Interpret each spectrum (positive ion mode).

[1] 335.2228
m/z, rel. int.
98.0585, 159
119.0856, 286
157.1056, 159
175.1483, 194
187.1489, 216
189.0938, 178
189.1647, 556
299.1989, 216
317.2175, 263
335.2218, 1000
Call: The ion is C20H31O4+. Retention 4.4 min.

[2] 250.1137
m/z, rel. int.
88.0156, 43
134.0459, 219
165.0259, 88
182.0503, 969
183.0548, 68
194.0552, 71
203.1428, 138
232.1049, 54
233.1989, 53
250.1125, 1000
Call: [M+H]+ of C11H15N5S; best candidate, uncertain: N-(3-methylbut-2-enyl)-2-methylsulfanyl-7H-purin-6-amine, CSc1nc(NCC=C(C)C)c2[nH]cnc2n1. This scan alone may not settle the call. Retention 4.4 min.
Annotated peaks: 134.0459: C5H4N5+ | 182.0503: C6H8N5S+ (C5H8 lost) | 250.1125: precursor
Chance of each structure for C11H15N5S [M+H]+: N-(3-methylbut-2-enyl)-2-methylsulfanyl-7H-purin-6-amine, CSc1nc(NCC=C(C)C)c2[nH]cnc2n1 0.54 | something else 0.46

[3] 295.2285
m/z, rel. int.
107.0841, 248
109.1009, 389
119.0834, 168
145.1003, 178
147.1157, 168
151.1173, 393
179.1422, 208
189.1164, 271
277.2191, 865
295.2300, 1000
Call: Ion formula probably C18H31O3+. Retention 4.4 min.

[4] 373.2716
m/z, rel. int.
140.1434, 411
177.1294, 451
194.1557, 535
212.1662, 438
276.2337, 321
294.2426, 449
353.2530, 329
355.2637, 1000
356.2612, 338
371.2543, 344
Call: The ion is C24H37O3+. This scan alone may not settle the call. Much of the strong signal is not assigned to this ion. Retention 4.5 min.

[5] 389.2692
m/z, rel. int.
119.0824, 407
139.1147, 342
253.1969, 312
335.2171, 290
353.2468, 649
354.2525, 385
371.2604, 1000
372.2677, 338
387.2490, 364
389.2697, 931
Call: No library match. No confident formula. Losses from the precursor: H2O to 371.2604, 2 H2O to 353.2468. Retention 4.4 min.

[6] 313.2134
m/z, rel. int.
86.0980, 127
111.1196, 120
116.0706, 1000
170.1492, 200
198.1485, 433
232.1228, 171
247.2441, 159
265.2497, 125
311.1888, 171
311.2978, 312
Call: Ion formula probably C16H29N2O4+. Retention 4.1 min.
Annotated peaks: 86.0980: C5H12N+ | 116.0706: C5H10NO2+ | 198.1485: C11H20NO2+

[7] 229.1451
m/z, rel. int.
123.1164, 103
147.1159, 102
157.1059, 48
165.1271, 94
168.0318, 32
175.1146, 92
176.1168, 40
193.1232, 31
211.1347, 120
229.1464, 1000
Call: The ion is C12H21O4+. This scan alone may not settle the call. Retention 4.2 min.

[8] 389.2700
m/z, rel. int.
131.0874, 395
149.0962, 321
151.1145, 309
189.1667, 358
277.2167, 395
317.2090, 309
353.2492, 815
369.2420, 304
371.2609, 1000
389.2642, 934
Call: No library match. No confident formula. Losses from the precursor: H2O to 371.2609, 2 H2O to 353.2492. Retention 4.4 min.

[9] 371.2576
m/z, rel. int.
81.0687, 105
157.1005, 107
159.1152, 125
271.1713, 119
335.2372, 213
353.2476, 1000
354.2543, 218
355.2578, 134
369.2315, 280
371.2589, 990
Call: Ion formula probably C24H35O3+. Retention 4.2 min.
Annotated peaks: 81.0687: C6H9+ | 157.1005: C12H13+ | 271.1713: C18H23O2+ | 335.2372: C24H31O+ (2 H2O lost) | 353.2476: C24H33O2+ (H2O lost) | 371.2589: precursor

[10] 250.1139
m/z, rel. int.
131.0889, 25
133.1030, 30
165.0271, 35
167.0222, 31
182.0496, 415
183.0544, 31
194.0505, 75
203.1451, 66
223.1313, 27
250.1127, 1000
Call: [M+H]+ of C11H15N5S; best candidate, uncertain: N-(3-methylbut-2-enyl)-2-methylsulfanyl-7H-purin-6-amine, CSc1nc(NCC=C(C)C)c2[nH]cnc2n1. This scan alone may not settle the call. Retention 4.5 min.
Annotated peaks: 182.0496: C6H8N5S+ (C5H8 lost) | 194.0505: C7H8N5S+ (C4H8 lost) | 250.1127: precursor
Chance of each structure for C11H15N5S [M+H]+: N-(3-methylbut-2-enyl)-2-methylsulfanyl-7H-purin-6-amine, CSc1nc(NCC=C(C)C)c2[nH]cnc2n1 0.54 | something else 0.46

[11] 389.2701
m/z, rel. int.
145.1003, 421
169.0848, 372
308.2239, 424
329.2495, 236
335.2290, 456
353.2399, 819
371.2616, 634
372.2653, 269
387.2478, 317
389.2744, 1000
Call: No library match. No confident formula. Losses from the precursor: H2O to 371.2616, C2H4O2 to 329.2495. Retention 4.1 min.

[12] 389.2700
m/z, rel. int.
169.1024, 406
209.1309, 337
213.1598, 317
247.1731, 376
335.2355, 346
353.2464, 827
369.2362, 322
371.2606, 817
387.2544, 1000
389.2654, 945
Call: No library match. No confident formula. Losses from the precursor: H2O to 371.2606. Small ions: 169.1024 C13H13+. Retention 4.4 min.

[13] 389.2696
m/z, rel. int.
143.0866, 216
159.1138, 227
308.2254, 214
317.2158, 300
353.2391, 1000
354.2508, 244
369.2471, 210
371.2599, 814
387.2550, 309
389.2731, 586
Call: Ion formula probably C24H37O4+. Retention 4.2 min.

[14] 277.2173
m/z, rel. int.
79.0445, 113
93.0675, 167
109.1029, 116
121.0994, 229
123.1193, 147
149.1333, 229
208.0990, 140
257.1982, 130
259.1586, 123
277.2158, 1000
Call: Ion formula probably C18H29O2+. Retention 4.4 min.

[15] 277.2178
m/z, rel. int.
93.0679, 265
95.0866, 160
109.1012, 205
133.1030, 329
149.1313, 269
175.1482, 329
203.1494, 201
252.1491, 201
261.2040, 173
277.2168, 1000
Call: Ion formula probably C18H29O2+. Retention 4.4 min.

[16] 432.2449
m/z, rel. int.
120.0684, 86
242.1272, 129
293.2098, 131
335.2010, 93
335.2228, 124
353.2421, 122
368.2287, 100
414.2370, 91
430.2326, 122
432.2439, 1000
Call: Ion formula probably C21H35N3NaO5+. Another ion of the same compound would help confirm this. Retention 4.4 min.
Annotated peaks: 242.1272: C12H17N3NaO+ | 414.2370: C21H33N3NaO4+ (H2O lost) | 432.2439: precursor

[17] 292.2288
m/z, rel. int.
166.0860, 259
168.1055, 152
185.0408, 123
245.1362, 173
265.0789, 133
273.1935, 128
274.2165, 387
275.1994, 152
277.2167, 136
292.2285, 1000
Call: The ion is C18H30NO2+. Retention 4.3 min.

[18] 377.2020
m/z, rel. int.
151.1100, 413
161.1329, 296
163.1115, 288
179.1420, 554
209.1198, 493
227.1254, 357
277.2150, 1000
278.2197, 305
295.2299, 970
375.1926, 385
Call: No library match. No confident formula. Small ions: 161.1329 C12H17+. Retention 4.1 min.

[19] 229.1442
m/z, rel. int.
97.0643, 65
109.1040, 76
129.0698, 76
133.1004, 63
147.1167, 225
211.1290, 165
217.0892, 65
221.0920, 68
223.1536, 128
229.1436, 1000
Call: The ion is C12H21O4+. This scan alone may not settle the call. Retention 4.3 min.

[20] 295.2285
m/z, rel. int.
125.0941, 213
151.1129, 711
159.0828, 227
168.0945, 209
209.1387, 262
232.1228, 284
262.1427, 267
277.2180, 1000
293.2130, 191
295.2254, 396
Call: Ion formula probably C18H31O3+. Much of the strong signal is not assigned to this ion. Retention 4.4 min.

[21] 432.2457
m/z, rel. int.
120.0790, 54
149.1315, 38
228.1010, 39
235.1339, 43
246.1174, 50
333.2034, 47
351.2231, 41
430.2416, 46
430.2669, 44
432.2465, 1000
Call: The ion is C21H35N3NaO5+. Another ion of the same compound would help confirm this. Retention 4.3 min.

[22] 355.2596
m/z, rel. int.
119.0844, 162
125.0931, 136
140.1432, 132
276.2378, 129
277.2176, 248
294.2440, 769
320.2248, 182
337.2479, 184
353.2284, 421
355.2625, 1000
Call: Ion formula probably C19H35N2O4+. Retention 4.5 min.
Annotated peaks: 119.0844: C9H11+ | 140.1432: C9H18N+ | 277.2176: C18H29O2+ (CH6N2O2 lost) | 294.2440: C18H32NO2+ (CH3NO2 lost) | 320.2248: C19H30NO3+ (H2O + NH3 lost) | 337.2479: C19H33N2O3+ (H2O lost) | 355.2625: precursor

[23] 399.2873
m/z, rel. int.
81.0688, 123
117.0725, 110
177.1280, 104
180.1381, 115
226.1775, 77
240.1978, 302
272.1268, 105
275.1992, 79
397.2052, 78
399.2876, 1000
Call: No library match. Ranked ion formulas (unconfirmed): C21H39N2O5+, score 0.09. Retention 4.5 min.

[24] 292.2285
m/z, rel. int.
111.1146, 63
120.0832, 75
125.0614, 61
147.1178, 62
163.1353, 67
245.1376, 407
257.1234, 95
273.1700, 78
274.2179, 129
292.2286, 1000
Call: Ion formula probably C18H30NO2+. Retention 4.2 min.

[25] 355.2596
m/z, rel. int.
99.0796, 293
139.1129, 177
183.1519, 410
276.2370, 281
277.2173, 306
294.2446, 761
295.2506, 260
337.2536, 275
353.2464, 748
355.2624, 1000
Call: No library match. No confident formula. Retention 4.5 min.

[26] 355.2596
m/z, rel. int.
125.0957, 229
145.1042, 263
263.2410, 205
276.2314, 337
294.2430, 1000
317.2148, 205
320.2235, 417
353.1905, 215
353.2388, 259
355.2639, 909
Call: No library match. Ranked ion formulas (unconfirmed): C19H35N2O4+, score 0.15. Losses from the precursor: H2O + NH3 to 320.2235. Retention 4.4 min.

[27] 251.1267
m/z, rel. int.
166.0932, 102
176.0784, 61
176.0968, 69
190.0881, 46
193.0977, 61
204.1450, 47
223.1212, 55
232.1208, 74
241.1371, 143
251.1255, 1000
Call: Ion formula probably C12H20NaO4+. This scan alone may not settle the call. Retention 4.2 min.

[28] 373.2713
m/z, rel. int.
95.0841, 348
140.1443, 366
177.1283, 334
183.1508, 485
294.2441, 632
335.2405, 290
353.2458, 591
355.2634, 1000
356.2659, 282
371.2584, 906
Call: The ion is C24H37O3+. This scan alone may not settle the call. Retention 4.5 min.

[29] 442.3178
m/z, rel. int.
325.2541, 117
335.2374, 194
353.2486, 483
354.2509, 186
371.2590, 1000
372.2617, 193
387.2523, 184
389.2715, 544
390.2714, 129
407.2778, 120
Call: Likely formula C24H40O6 ([M+NH4]+, ion C24H44NO6+). Class: Steroids and steroid derivatives. Retention 4.2 min.
Annotated peaks: 325.2541: C23H33O+ | 353.2486: C24H33O2+ (H11NO4 lost) | 371.2590: C24H35O3+ (H9NO3 lost) | 389.2715: C24H37O4+ (2 H2O + NH3 lost) | 407.2778: C24H39O5+ (H2O + NH3 lost)
Chance of each structure for C24H40O6 [M+NH4]+: CC(CCC(=O)O)C1CCC2C3C(O)CC4CCC(O)C(O)C4(C)C3CC(O)C12C 0.20 | CC(CCC(=O)O)C1CCC2C3C(O)CC4C(O)CC(O)CC4(C)C3CC(O)C12C 0.12 | CC(CCC(=O)O)C1CCC2C3C(O)C(O)C4CCC(O)CC4(C)C3CC(O)C12C 0.07 | CC(CCC(=O)O)C1CCC2C3C(O)CC4(O)CC(O)CCC4(C)C3CC(O)C12C 0.06 | 1beta-Hydroxycholic acid, CC(CCC(=O)O)C1CCC2C3C(O)CC4CC(O)CC(O)C4(C)C3CC(O)C12C 0.05 | something else 0.50

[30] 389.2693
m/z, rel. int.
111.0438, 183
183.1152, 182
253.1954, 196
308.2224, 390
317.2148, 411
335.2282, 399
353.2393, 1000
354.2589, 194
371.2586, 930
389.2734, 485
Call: Ion formula probably C24H37O4+. Retention 4.1 min.

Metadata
Sample origin: Mus musculus
Acquired on: maXis
Preparation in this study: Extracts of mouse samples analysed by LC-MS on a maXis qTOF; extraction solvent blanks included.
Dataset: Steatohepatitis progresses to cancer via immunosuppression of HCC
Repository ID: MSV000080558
